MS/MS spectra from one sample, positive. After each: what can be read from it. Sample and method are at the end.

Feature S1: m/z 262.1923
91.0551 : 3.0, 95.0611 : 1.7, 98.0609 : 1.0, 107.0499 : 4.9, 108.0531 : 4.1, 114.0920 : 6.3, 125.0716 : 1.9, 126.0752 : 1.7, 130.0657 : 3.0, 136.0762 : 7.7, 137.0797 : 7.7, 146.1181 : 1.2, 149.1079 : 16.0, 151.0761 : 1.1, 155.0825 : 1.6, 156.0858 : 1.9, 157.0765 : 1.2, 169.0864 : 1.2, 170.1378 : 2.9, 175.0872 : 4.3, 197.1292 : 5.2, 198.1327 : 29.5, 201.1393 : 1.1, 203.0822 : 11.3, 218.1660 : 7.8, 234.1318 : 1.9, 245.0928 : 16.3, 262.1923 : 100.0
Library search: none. No confident formula. Fragments with one fitting formula: 149.1079 C9H13N2+, 136.0762 C8H10NO+, 130.0657 C9H8N+, 125.0716 C6H9N2O+, 114.0920 C6H12NO+, 107.0499 C7H7O+, 95.0611 C5H7N2+, 91.0551 C7H7+. Commonly read as 136.0762 (tyrosine immonium), though other structures fit. Eluted at 127 s.

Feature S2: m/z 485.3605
81.0708 : 2.6, 84.0817 : 6.1 C5H10N+, 102.0921 : 100.0 C5H12NO+, 123.1175 : 9.3 C9H15+, 128.1076 : 5.8 C7H14NO+, 184.1704 : 5.2 C11H22NO+, 302.1971 : 14.7 C15H28NO5+, 485.3603 : 75.2 precursor
Tentatively CC1(C)CC(OC(=O)CCC(=O)OC2CC(C)(C)N(CCO)C(C)(C)C2)CC(C)(C)N1CCO or a related isomer (C26H48N2O6, [M+H]+). Likely class: Piperidines. (p = 0.53). Eluted at 119 s.
Chance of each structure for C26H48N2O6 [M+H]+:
CC1(C)CC(OC(=O)CCC(=O)OC2CC(C)(C)N(CCO)C(C)(C)C2)CC(C)(C)N1CCO, p=0.42
CCON1C(C)(C)CC(OC(=O)CCC(=O)OC2CC(C)(C)N(OCC)C(C)(C)C2)CC1(C)C, p=0.04
something else, p=0.54

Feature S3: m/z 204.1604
95.0864 : 2.3, 102.0922 : 87.0 C5H12NO+, 122.0688 : 2.2, 128.0909 : 3.5, 129.0917 : 100.0 C7H13O2+ (loss of C3H9NO), 136.0481 : 2.1, 155.0821 : 6.9, 156.0860 : 25.6, 169.0869 : 2.9, 176.0828 : 6.1, 186.1133 : 2.5, 187.0498 : 5.0, 204.1605 : 35.0 precursor
Tentative composition C10H22NO3+. (p = 0.62). Eluted at 115 s.

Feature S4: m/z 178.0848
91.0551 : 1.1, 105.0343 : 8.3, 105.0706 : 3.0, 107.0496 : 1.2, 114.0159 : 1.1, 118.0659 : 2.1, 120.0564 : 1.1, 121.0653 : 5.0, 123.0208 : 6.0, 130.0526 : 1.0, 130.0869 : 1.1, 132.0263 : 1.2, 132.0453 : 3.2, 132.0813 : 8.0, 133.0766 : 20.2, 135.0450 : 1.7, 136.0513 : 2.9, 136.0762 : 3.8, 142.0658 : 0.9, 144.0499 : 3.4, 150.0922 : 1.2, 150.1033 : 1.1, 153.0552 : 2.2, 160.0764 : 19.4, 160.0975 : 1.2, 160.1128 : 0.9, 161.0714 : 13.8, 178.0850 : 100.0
Ion formula C8H13NNaO2+; adduct and structure open. This ion alone may not settle the call. Eluted at 113 s.

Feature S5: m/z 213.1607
82.0659 : 0.9, 83.0500 : 0.7, 88.0224 : 13.0, 96.0816 : 1.2 C6H10N+, 98.0609 : 4.3 C5H8NO+, 99.0925 : 22.7 C5H11N2+, 111.0561 : 1.2 C5H7N2O+, 113.1081 : 2.8 C6H13N2+, 115.0760 : 9.2 C6H11O2+ (loss of C5H10N2), 139.0869 : 2.1 C7H11N2O+ (loss of C4H10O), 143.0611 : 0.7, 149.1082 : 0.8, 151.0733 : 5.4, 151.1234 : 3.2 C9H15N2+ (loss of C2H6O2), 153.0300 : 1.6, 153.0899 : 1.4, 157.0795 : 0.8, 166.1104 : 0.7, 167.1186 : 1.7 C9H15N2O+ (loss of C2H6O), 168.1024 : 1.4 C9H14NO2+ (loss of C2H7N), 172.1173 : 0.9, 177.1039 : 1.0, 181.1342 : 28.2 C10H17N2O+ (loss of CH4O), 185.0743 : 3.1, 185.0823 : 3.5, 195.1141 : 2.1, 195.1501 : 1.3 C11H19N2O+ (loss of H2O), 213.1604 : 100.0 precursor
Ion C11H21N2O2+, likely [M+H]+ of C11H20N2O2; structure open. (p = 0.77). Eluted at 125 s.

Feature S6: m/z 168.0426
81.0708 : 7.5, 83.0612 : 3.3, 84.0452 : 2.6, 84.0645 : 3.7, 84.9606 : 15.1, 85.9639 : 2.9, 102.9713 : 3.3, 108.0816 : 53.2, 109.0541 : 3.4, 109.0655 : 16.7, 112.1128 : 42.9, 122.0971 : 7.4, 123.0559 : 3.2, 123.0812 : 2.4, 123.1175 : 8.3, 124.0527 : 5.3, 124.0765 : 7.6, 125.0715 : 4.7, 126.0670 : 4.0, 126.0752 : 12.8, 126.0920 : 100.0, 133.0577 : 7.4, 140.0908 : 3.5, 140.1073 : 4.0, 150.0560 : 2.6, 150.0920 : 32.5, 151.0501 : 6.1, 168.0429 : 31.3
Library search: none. No confident formula. Eluted at 121 s.

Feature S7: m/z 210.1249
82.0660 : 3.5, 86.0973 : 28.8 C5H12N+, 96.0816 : 2.2, 97.0405 : 4.3 C4H5N2O+, 97.0656 : 18.2 C6H9O+, 99.0561 : 11.5 C4H7N2O+, 110.0721 : 2.3, 113.1081 : 52.5 C6H13N2+ (loss of C4H3NO2), 114.0669 : 7.2 C4H8N3O+ (loss of C6H8O), 118.0658 : 2.5, 122.0802 : 3.4, 140.0461 : 2.7, 141.1028 : 99.5 C7H13N2O+ (loss of C3H3NO), 165.0861 : 3.5, 165.1030 : 9.6 C9H13N2O+ (loss of CH3NO), 169.0978 : 57.7 C8H13N2O2+ (loss of C2H3N), 182.1293 : 3.3, 192.0659 : 3.2, 210.1248 : 100.0 precursor
Tentative composition C10H16N3O2+. This ion alone may not settle the call. (p = 0.86). Eluted at 114 s.

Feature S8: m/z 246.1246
125.0714 : 1.3, 126.0754 : 1.1, 145.0379 : 2.2, 166.0936 : 1.1, 181.0978 : 4.5 C9H13N2O2+ (loss of C4H3N), 182.1015 : 22.4, 183.0921 : 1.8, 185.0717 : 1.8, 187.0870 : 1.6, 201.1027 : 2.2 C12H13N2O+ (loss of CH3NO), 211.0868 : 4.1 C13H11N2O+ (loss of H2O + NH3), 213.0905 : 6.3 C12H11N3O+•, 214.0982 : 1.4, 216.1141 : 4.3 C12H14N3O+ (loss of CH2O), 226.0987 : 1.6, 227.1060 : 4.4, 228.1141 : 53.8 C13H14N3O+ (loss of H2O), 246.1246 : 100.0 precursor
Tentative composition C13H16N3O2+. This ion alone may not settle the call. (p = 0.75). Eluted at 115 s.

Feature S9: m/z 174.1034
130.0657 : 44.4 C9H8N+ (loss of CH4N2), 157.0766 : 20.8 C10H9N2+ (loss of NH3), 174.1032 : 100.0 precursor
Ion C10H12N3+, likely [M+H]+ of C10H11N3; structure open. (p = 0.75). Eluted at 115 s.

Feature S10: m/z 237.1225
89.0605 : 1.0, 100.0764 : 1.1, 101.0605 : 4.5 C5H9O2+, 103.0550 : 1.2, 120.0452 : 1.0, 120.0814 : 1.2, 130.0660 : 1.4, 134.0607 : 1.1, 137.1080 : 1.0, 149.1080 : 5.0 C9H13N2+ (loss of CH5NaO3), 151.0971 : 0.9, 152.0692 : 2.2 C6H11NNaO2+ (loss of C4H7NO), 165.1035 : 1.3, 167.0822 : 1.0, 177.1006 : 42.8 C8H14N2NaO+ (loss of C2H4O2), 178.0847 : 5.3 C8H13NNaO2+ (loss of C2H5NO), 191.0824 : 3.8, 191.1549 : 2.5, 192.0684 : 1.3, 195.1122 : 1.5, 196.0952 : 41.2 C8H15NNaO3+ (loss of C2H3N), 205.0980 : 2.3, 209.1295 : 1.0, 214.0464 : 3.0, 219.0782 : 2.0, 219.1145 : 2.4, 219.1492 : 6.3, 237.1227 : 100.0 precursor
Tentative composition C10H18N2NaO3+. (p = 0.66). Eluted at 124 s.

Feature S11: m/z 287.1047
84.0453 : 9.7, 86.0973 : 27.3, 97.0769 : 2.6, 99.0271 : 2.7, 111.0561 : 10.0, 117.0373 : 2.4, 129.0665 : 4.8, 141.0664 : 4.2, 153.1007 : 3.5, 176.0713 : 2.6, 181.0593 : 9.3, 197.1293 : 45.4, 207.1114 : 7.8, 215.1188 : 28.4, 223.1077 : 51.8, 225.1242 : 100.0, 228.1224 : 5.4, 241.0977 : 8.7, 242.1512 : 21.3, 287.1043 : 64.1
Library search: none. No confident formula. Fragments with one fitting formula: 111.0561 C5H7N2O+, 86.0973 C5H12N+, 84.0453 C4H6NO+. Commonly read as 86.0973 (leucine or isoleucine immonium), though other structures fit. Eluted at 116 s.

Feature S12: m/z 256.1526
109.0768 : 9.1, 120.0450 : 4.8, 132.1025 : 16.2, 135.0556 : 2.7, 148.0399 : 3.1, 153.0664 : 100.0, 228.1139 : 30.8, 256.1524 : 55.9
Ion formula C11H23NNaO4+; adduct and structure open. This ion alone may not settle the call. Eluted at 118 s.

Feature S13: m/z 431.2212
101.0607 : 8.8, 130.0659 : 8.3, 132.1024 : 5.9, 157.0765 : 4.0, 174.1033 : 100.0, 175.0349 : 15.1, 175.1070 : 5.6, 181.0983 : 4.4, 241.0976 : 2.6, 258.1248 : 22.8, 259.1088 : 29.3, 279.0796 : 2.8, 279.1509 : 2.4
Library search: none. Ranked ion formulas (unconfirmed): C19H32N6NaO2S+ 0.21. Fragments with one fitting formula: 174.1033 C10H12N3+, 132.1024 C6H14NO2+, 130.0659 C9H8N+, 101.0607 C5H9O2+. Eluted at 116 s.

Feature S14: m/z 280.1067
84.0818 : 1.5 C5H10N+, 86.0971 : 1.6 C5H12N+, 97.0654 : 2.9 C6H9O+, 98.0971 : 1.7 C6H12N+, 99.0922 : 1.9 C5H11N2+, 100.0767 : 1.5 C5H10NO+, 101.0605 : 3.5 C5H9O2+, 112.0763 : 1.6 C6H10NO+, 114.0561 : 1.8 C5H8NO2+, 114.0920 : 1.7 C6H12NO+, 121.0651 : 1.7 C8H9O+, 125.0721 : 2.1 C6H9N2O+, 126.0749 : 2.6, 134.0971 : 6.6 C9H12N+, 135.0923 : 1.5 C8H11N2+, 137.1080 : 8.6 C8H13N2+, 153.1028 : 1.5 C8H13N2O+, 154.1063 : 2.5, 164.0940 : 7.7, 216.0626 : 10.7, 221.1290 : 1.5, 239.0895 : 3.9, 248.1392 : 2.0, 252.2087 : 1.6, 257.0999 : 1.6, 262.1545 : 1.7, 262.1921 : 2.3, 280.1067 : 100.0 precursor
Ion formula C11H19KN3O3+; adduct and structure open. Likely class: Carboxylic acids and derivatives. This ion alone may not settle the call. (p = 0.91). Eluted at 116 s.

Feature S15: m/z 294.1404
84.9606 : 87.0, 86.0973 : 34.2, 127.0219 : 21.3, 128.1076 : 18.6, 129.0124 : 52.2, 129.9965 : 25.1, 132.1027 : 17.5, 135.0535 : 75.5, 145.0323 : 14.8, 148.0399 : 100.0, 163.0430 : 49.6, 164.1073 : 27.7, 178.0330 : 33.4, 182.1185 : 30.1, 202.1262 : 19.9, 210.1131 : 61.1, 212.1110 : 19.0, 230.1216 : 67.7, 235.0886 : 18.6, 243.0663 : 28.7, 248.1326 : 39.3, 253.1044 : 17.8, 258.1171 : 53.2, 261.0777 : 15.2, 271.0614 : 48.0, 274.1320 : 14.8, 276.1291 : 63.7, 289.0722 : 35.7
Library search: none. No confident formula. Neutral losses: H2O to 276.1291. Fragments with one fitting formula: 86.0973 C5H12N+. Commonly read as 86.0973 (leucine or isoleucine immonium), though other structures fit. Eluted at 117 s.

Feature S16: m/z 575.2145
123.8457 : 2.3, 132.1022 : 5.4 C6H14NO2+, 134.8775 : 2.1, 138.8894 : 2.3, 145.0322 : 3.2, 151.0875 : 2.3, 163.0424 : 3.7, 170.0222 : 2.5, 172.0951 : 2.8, 223.1419 : 2.5, 262.9928 : 2.4, 264.1332 : 3.9, 282.1422 : 5.0, 283.1093 : 8.2 C16H15N2O3+, 292.1068 : 17.4 C15H15N3NaO2+, 299.1010 : 100.0, 301.1658 : 5.3, 306.1320 : 10.4, 315.1378 : 2.6, 341.0376 : 2.5, 365.9366 : 2.5, 402.2275 : 2.3
Ion C28H32N4NaO8+, likely [2M+Na]+ of C14H16N2O4; structure open. Likely class: Carboxylic acids and derivatives. This ion alone may not settle the call. (p = 0.89). Eluted at 124 s.

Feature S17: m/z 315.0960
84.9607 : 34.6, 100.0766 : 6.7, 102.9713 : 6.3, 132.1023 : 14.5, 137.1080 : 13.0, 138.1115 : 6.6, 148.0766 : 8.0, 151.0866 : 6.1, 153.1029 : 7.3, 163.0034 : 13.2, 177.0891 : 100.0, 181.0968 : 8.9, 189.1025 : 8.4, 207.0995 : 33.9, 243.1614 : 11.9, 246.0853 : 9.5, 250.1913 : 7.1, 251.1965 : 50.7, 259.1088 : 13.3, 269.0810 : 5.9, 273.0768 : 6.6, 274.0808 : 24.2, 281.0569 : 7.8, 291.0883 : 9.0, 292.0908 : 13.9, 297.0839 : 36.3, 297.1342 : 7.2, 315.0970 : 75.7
Tentative composition C11H16N5O4S+. The selected precursor is its M+1 isotope peak. Eluted at 116 s.

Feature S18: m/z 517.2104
107.0499 : 15.0 C7H7O+, 125.0716 : 21.6 C6H9N2O+, 152.0586 : 11.0 C7H8N2O2+•, 153.0665 : 36.6 C7H9N2O2+, 203.1187 : 4.2 C12H15N2O+, 231.1137 : 12.7 C13H15N2O2+, 259.1087 : 100.0 C14H15N2O3+
Tentative composition C28H29N4O6+. (p = 0.85). Eluted at 124 s.

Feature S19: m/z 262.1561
91.0550 : 6.9 C7H7+, 110.0971 : 1.9 C7H12N+, 114.0920 : 3.2 C6H12NO+, 121.0765 : 0.8, 130.0656 : 7.2 C9H8N+, 134.0968 : 1.0, 135.0921 : 1.9 C8H11N2+, 136.1124 : 1.5 C9H14N+, 137.0965 : 0.8, 137.1077 : 1.0, 147.0922 : 1.2, 149.1078 : 9.3 C9H13N2+, 157.0766 : 3.5 C10H9N2+, 158.0605 : 1.7 C10H8NO+, 170.1374 : 1.5, 175.0872 : 10.1 C10H11N2O+ (loss of C4H9NO), 175.1232 : 2.4 C11H15N2+ (loss of C3H5NO2), 190.1344 : 2.1 C11H16N3+ (loss of C3H4O2), 197.1293 : 2.3 C10H17N2O2+ (loss of C4H3N), 198.1326 : 14.6, 201.1393 : 3.4 C13H17N2+ (loss of CH3NO2), 203.0821 : 28.1 C11H11N2O2+ (loss of C3H9N), 203.1417 : 1.0, 218.1658 : 24.1 C13H20N3+ (loss of CO2), 220.9747 : 0.9, 245.0927 : 35.5, 262.1557 : 100.0 precursor
Tentative composition C14H20N3O2+. (p = 0.66). Eluted at 125 s.

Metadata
Listed for the study as a whole: Epicoccum, Bacillus
Acquired on: Q Exactive
Preparation in this study: Crude extracts of 1 L cultures grown for 1 week; analysed on a Q Exactive mass spectrometer.
This injection: time: 1 week; material: crude extract of culture
Title: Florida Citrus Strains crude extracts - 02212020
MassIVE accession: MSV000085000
